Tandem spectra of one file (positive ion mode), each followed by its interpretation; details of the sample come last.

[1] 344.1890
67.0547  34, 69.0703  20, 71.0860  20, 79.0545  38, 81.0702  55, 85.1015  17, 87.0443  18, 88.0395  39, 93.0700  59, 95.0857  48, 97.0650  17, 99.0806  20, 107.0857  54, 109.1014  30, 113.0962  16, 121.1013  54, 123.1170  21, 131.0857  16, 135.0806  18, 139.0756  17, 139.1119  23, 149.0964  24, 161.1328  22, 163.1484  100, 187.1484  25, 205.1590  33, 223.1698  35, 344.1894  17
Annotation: Likely formula C17H29NO4S ([M+H]+, ion C17H30NO4S+). Estimated probability 0.72. Elutes at 4.1 min.
Peaks:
- 344.1894: C17H30NO4S+ precursor
- 223.1698: C14H23O2+
- 205.1590: C14H21O+
- 187.1484: C14H19+
- 163.1484: C12H19+
- 161.1328: C12H17+
- 149.0964: C10H13O+
- 139.1119: C9H15O+
- 139.0756: C8H11O2+
- 135.0806: C9H11O+
- 131.0857: C10H11+
- 123.1170: C9H15+
- 113.0962: C7H13O+
- 109.1014: C8H13+
- 107.0857: C8H11+
- 99.0806: C6H11O+
- 97.0650: C6H9O+
- 95.0857: C7H11+
- 93.0700: C7H9+
- 88.0395: C3H6NO2+
- 87.0443: C4H7O2+
- 85.1015: C6H13+
- 81.0702: C6H9+
- 79.0545: C6H7+
- 71.0860: C5H11+
- 69.0703: C5H9+
- 67.0547: C5H7+

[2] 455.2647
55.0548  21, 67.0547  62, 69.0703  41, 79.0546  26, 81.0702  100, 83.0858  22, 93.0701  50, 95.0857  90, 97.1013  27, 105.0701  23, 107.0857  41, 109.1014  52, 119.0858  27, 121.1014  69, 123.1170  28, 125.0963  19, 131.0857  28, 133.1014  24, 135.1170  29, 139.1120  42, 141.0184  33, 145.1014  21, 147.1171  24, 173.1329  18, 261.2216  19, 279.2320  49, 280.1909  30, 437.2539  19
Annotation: Ion formula probably C24H39O8+. Estimated probability 0.82. Elutes at 4.1 min.
Peaks:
- 437.2539: C24H37O7+ (H2O lost)
- 279.2320: C18H31O2+
- 261.2216: C18H29O+
- 173.1329: C13H17+
- 147.1171: C11H15+
- 145.1014: C11H13+
- 141.0184: C6H5O4+
- 139.1120: C9H15O+
- 135.1170: C10H15+
- 131.0857: C10H11+
- 125.0963: C8H13O+
- 123.1170: C9H15+
- 119.0858: C9H11+
- 109.1014: C8H13+
- 107.0857: C8H11+
- 105.0701: C8H9+
- 97.1013: C7H13+
- 95.0857: C7H11+
- 93.0701: C7H9+
- 83.0858: C6H11+
- 81.0702: C6H9+
- 79.0546: C6H7+
- 69.0703: C5H9+
- 67.0547: C5H7+
- 55.0548: C4H7+

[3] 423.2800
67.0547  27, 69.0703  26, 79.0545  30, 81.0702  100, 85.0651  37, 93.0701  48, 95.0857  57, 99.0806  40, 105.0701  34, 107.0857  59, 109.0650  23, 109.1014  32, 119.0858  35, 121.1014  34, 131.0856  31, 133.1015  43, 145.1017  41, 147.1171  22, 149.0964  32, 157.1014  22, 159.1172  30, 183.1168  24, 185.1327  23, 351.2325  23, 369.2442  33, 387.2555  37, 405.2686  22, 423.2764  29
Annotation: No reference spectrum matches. Formula candidates: C21H43O6S+ (score 0.19, explains 100%). Precursor loses H2O to 405.2686. Fragments with one fitting formula: 159.1172 C12H15+, 157.1014 C12H13+, 147.1171 C11H15+, 145.1017 C11H13+, 131.0856 C10H11+, 119.0858 C9H11+, 109.1014 C8H13+, 107.0857 C8H11+, 105.0701 C8H9+, 95.0857 C7H11+, 93.0701 C7H9+, 81.0702 C6H9+, 79.0545 C6H7+, 69.0703 C5H9+, 67.0547 C5H7+. Elutes at 4.1 min.

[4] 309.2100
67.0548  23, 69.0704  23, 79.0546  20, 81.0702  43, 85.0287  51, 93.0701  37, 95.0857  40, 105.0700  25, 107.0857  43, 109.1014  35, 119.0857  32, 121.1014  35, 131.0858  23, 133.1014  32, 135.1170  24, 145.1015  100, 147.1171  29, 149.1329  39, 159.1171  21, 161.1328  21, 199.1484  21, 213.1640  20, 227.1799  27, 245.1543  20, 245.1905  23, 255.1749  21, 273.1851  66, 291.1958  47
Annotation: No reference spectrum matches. No confident formula. Fragments with one fitting formula: 161.1328 C12H17+, 159.1171 C12H15+, 149.1329 C11H17+, 147.1171 C11H15+, 145.1015 C11H13+, 135.1170 C10H15+, 131.0858 C10H11+, 119.0857 C9H11+, 109.1014 C8H13+, 107.0857 C8H11+, 105.0700 C8H9+, 95.0857 C7H11+, 93.0701 C7H9+, 85.0287 C4H5O2+, 81.0702 C6H9+, 79.0546 C6H7+, 69.0704 C5H9+, 67.0548 C5H7+. Elutes at 4.1 min.

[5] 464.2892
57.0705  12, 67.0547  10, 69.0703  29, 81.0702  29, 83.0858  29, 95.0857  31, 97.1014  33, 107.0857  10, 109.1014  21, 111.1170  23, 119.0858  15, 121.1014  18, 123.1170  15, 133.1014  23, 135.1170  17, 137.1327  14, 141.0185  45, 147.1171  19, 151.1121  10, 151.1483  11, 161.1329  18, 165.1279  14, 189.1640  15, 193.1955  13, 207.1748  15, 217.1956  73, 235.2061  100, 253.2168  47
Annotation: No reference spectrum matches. No confident formula. Fragments with one fitting formula: 161.1329 C12H17+, 151.1483 C11H19+, 147.1171 C11H15+, 137.1327 C10H17+, 135.1170 C10H15+, 123.1170 C9H15+, 119.0858 C9H11+, 111.1170 C8H15+, 109.1014 C8H13+, 107.0857 C8H11+, 97.1014 C7H13+, 95.0857 C7H11+, 83.0858 C6H11+, 81.0702 C6H9+, 69.0703 C5H9+, 67.0547 C5H7+, 57.0705 C4H9+. Elutes at 4.2 min.

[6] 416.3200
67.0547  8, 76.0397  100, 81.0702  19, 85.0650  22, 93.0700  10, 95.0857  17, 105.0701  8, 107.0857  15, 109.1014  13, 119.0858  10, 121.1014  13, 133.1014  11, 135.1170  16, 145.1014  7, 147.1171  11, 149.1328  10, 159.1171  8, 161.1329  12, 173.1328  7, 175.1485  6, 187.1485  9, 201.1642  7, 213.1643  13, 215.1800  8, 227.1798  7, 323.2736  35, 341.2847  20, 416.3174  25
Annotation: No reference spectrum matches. No confident formula. Fragments with one fitting formula: 173.1328 C13H17+, 161.1329 C12H17+, 159.1171 C12H15+, 149.1328 C11H17+, 147.1171 C11H15+, 145.1014 C11H13+, 135.1170 C10H15+, 119.0858 C9H11+, 109.1014 C8H13+, 107.0857 C8H11+, 105.0701 C8H9+, 95.0857 C7H11+, 93.0700 C7H9+, 81.0702 C6H9+, 76.0397 C2H6NO2+, 67.0547 C5H7+. Elutes at 4.2 min.

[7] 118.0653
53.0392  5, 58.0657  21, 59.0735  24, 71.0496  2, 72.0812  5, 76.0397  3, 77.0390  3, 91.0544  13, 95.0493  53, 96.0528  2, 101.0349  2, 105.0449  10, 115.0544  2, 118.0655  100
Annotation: Composition C8H8N+; not identified further. Elutes at 4.2 min.

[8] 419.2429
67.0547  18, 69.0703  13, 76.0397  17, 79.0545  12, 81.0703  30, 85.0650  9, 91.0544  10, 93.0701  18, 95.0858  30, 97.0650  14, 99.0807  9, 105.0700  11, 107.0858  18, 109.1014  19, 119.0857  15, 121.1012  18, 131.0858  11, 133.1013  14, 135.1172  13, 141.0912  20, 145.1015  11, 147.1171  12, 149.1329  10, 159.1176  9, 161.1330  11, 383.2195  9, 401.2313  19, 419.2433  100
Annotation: Ion formula probably C24H35O6+. Estimated probability 0.85. Elutes at 4.3 min.
Peaks:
- 419.2433: C24H35O6+ precursor
- 401.2313: C24H33O5+ (H2O lost)
- 161.1330: C12H17+
- 159.1176: C12H15+
- 149.1329: C11H17+
- 147.1171: C11H15+
- 145.1015: C11H13+
- 141.0912: C8H13O2+
- 135.1172: C10H15+
- 131.0858: C10H11+
- 119.0857: C9H11+
- 109.1014: C8H13+
- 107.0858: C8H11+
- 105.0700: C8H9+
- 99.0807: C6H11O+
- 97.0650: C6H9O+
- 95.0858: C7H11+
- 93.0701: C7H9+
- 91.0544: C7H7+
- 85.0650: C5H9O+
- 81.0703: C6H9+
- 79.0545: C6H7+
- 69.0703: C5H9+
- 67.0547: C5H7+

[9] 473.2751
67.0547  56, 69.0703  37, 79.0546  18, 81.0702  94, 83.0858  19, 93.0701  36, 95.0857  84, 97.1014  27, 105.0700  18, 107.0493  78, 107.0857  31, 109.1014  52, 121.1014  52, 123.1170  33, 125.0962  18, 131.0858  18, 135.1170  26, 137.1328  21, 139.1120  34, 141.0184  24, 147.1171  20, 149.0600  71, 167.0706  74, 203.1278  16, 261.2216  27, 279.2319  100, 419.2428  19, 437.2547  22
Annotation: Ion formula probably C24H41O9+. Another ion of the same compound would help confirm this. Estimated probability 0.79. Elutes at 4.3 min.
Peaks:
- 437.2547: C24H37O7+ (2 H2O lost)
- 419.2428: C24H35O6+ (3 H2O lost)
- 279.2319: C18H31O2+
- 261.2216: C18H29O+
- 203.1278: C10H19O4+
- 167.0706: C9H11O3+
- 149.0600: C9H9O2+
- 147.1171: C11H15+
- 141.0184: C6H5O4+
- 139.1120: C9H15O+
- 137.1328: C10H17+
- 135.1170: C10H15+
- 131.0858: C10H11+
- 125.0962: C8H13O+
- 123.1170: C9H15+
- 109.1014: C8H13+
- 107.0857: C8H11+
- 107.0493: C7H7O+
- 105.0700: C8H9+
- 97.1014: C7H13+
- 95.0857: C7H11+
- 93.0701: C7H9+
- 83.0858: C6H11+
- 81.0702: C6H9+
- 79.0546: C6H7+
- 69.0703: C5H9+
- 67.0547: C5H7+

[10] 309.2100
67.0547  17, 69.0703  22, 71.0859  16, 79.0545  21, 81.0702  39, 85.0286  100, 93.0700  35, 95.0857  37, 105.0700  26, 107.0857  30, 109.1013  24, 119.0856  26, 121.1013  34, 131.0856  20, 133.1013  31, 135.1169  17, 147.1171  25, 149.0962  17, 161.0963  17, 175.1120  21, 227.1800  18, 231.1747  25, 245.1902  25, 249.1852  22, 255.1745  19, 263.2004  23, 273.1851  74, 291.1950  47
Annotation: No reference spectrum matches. No confident formula. Fragments with one fitting formula: 147.1171 C11H15+, 135.1169 C10H15+, 131.0856 C10H11+, 119.0856 C9H11+, 109.1013 C8H13+, 107.0857 C8H11+, 105.0700 C8H9+, 95.0857 C7H11+, 93.0700 C7H9+, 85.0286 C4H5O2+, 81.0702 C6H9+, 79.0545 C6H7+, 71.0859 C5H11+, 69.0703 C5H9+, 67.0547 C5H7+. Elutes at 4.3 min.

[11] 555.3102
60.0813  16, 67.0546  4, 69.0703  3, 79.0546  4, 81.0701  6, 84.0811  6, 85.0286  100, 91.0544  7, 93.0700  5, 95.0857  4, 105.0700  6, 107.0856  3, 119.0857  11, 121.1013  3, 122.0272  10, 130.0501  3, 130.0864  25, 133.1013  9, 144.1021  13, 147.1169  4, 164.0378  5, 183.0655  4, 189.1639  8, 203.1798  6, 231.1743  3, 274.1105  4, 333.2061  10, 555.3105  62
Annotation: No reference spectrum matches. No confident formula. Fragments with one fitting formula: 119.0857 C9H11+, 105.0700 C8H9+, 91.0544 C7H7+, 85.0286 C4H5O2+, 84.0811 C5H10N+, 81.0701 C6H9+, 60.0813 C3H10N+. Possible markers: 85.0286 (the acylcarnitine marker). Elutes at 4.4 min.

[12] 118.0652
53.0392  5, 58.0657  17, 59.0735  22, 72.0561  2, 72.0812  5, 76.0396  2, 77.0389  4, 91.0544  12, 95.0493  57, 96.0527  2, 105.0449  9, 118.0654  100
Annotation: Composition C8H8N+; not identified further. Elutes at 4.4 min.

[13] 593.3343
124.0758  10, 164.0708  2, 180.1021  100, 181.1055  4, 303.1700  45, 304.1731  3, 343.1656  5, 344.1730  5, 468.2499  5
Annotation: Likely Urobilinogen, CCC1=C(C)C(Cc2[nH]c(Cc3[nH]c(CC4NC(=O)C(C)=C4CC)c(C)c3CCC(=O)O)c(CCC(=O)O)c2C)NC1=O (C33H44N4O6, [M+H]+). Likely class: Tetrapyrroles and derivatives. Estimated probability 0.70. Elutes at 4.4 min.
Peaks:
- 468.2499: C26H34N3O5+
- 343.1656: C19H23N2O4+
- 303.1700: C17H23N2O3+
- 180.1021: C10H14NO2+
- 124.0758: C7H10NO+
Candidates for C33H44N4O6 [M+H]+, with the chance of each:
- Urobilinogen, CCC1=C(C)C(Cc2[nH]c(Cc3[nH]c(CC4NC(=O)C(C)=C4CC)c(C)c3CCC(=O)O)c(CCC(=O)O)c2C)NC1=O 0.70
- CCC1=C(C)C(Cc2[nH]c(Cc3[nH]c(CC4NC(=O)C(CC)=C4C)c(C)c3CCC(=O)O)c(CCC(=O)O)c2C)NC1=O 0.06
- not listed 0.24

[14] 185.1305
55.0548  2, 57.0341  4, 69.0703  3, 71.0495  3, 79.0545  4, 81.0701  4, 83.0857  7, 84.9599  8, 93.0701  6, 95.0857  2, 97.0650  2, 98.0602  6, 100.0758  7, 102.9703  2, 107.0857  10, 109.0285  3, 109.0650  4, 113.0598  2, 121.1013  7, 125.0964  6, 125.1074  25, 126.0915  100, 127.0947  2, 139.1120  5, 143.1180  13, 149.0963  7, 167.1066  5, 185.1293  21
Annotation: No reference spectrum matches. No confident formula. Fragments with one fitting formula: 125.1074 C7H13N2+, 107.0857 C8H11+, 93.0701 C7H9+, 83.0857 C6H11+. Elutes at 4.4 min.

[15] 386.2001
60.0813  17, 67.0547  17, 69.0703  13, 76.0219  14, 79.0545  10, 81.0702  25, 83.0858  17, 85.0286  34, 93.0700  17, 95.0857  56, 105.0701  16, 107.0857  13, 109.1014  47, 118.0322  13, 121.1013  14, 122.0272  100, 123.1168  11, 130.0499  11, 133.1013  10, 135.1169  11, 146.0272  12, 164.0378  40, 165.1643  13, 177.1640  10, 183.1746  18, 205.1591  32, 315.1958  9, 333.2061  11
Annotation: Likely formula C19H31NO5S ([M+H]+, ion C19H32NO5S+). Likely class: Carboxylic acids and derivatives. Estimated probability 0.75. Elutes at 4.5 min.
Peaks:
- 205.1591: C14H21O+
- 183.1746: C12H23O+
- 177.1640: C13H21+
- 165.1643: C12H21+
- 164.0378: C5H10NO3S+
- 146.0272: C5H8NO2S+
- 135.1169: C10H15+
- 130.0499: C5H8NO3+
- 123.1168: C9H15+
- 122.0272: C3H8NO2S+
- 118.0322: C4H8NOS+
- 109.1014: C8H13+
- 107.0857: C8H11+
- 105.0701: C8H9+
- 95.0857: C7H11+
- 93.0700: C7H9+
- 85.0286: C4H5O2+
- 83.0858: C6H11+
- 81.0702: C6H9+
- 79.0545: C6H7+
- 76.0219: C2H6NS+
- 69.0703: C5H9+
- 67.0547: C5H7+
- 60.0813: C3H10N+
Candidates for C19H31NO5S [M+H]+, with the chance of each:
- CCCCCCCC=CC=CC(CC(=O)O)SCC(NC(C)=O)C(=O)O (in silico) 0.13
- not listed 0.87

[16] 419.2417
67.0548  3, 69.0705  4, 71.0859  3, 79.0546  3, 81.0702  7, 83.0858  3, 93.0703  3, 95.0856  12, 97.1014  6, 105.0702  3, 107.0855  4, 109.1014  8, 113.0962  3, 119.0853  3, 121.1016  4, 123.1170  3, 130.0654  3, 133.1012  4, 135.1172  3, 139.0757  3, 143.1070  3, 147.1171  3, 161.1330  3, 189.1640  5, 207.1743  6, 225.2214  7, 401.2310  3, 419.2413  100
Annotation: Likely formula C22H36O6 ([M+Na]+, ion C22H36NaO6+). Estimated probability 0.73. Elutes at 4.6 min.
Peaks:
- 419.2413: C22H36NaO6+ precursor
- 401.2310: C22H34NaO5+ (H2O lost)
- 225.2214: C15H29O+
- 207.1743: C14H23O+
- 189.1640: C14H21+
- 161.1330: C12H17+
- 147.1171: C11H15+
- 143.1070: C8H15O2+
- 139.0757: C8H11O2+
- 135.1172: C10H15+
- 123.1170: C9H15+
- 119.0853: C9H11+
- 113.0962: C7H13O+
- 109.1014: C8H13+
- 107.0855: C8H11+
- 105.0702: C8H9+
- 97.1014: C7H13+
- 95.0856: C7H11+
- 93.0703: C7H9+
- 83.0858: C6H11+
- 81.0702: C6H9+
- 79.0546: C6H7+
- 71.0859: C5H11+
- 69.0705: C5H9+
- 67.0548: C5H7+

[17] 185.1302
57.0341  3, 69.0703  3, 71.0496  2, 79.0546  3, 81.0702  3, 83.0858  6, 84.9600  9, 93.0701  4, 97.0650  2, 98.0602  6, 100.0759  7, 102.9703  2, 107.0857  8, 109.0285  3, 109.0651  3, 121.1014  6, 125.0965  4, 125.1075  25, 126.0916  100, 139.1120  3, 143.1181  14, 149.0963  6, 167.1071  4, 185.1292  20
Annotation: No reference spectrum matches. No confident formula. Fragments with one fitting formula: 125.1075 C7H13N2+, 107.0857 C8H11+, 83.0858 C6H11+. Elutes at 4.6 min.

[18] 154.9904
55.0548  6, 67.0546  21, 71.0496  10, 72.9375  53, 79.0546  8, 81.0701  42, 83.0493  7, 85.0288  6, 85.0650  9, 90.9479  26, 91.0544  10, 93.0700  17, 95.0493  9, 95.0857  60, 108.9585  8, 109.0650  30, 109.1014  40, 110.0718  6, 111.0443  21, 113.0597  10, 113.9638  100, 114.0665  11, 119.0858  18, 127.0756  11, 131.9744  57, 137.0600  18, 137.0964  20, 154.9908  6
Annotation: Probably not a sample metabolite as such: iron adduct ion, FeC4H7N2O+. Estimated probability 0.95. Elutes at 4.6 min.

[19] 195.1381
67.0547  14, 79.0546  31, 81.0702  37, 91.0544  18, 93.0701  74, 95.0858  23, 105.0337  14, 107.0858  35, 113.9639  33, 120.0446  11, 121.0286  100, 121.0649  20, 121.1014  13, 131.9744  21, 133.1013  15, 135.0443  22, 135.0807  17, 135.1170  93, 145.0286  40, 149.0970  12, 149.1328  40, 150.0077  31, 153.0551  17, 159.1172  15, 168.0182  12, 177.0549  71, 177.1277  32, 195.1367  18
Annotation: Composition C12H19O2+; not identified further. Estimated probability 1.00. Elutes at 4.6 min.
Peaks:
- 195.1367: C12H19O2+ precursor
- 177.1277: C12H17O+ (H2O lost)
- 159.1172: C12H15+ (2 H2O lost)
- 149.1328: C11H17+ (CH2O2 lost)
- 149.0970: C10H13O+ (C2H6O lost)
- 135.1170: C10H15+ (C2H4O2 lost)
- 135.0807: C9H11O+ (C3H8O lost)
- 121.0649: C8H9O+ (C4H10O lost)
- 107.0858: C8H11+ (C4H8O2 lost)
- 105.0337: C7H5O+ (C5H14O lost)
- 95.0858: C7H11+
- 93.0701: C7H9+
- 91.0544: C7H7+
- 81.0702: C6H9+
- 79.0546: C6H7+
- 67.0547: C5H7+

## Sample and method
Organism: Homo sapiens
Instrument: Q Exactive
Preparation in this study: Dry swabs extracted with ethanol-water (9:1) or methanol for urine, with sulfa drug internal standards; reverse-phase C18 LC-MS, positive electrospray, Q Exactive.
This injection: method: C18 positive ESI, Q Exactive; clinical group: healthy; material: urine; extract: methanol
Project: Amerindians UrbanizationGradient
Keywords: feces, urine, skin, urban
MassIVE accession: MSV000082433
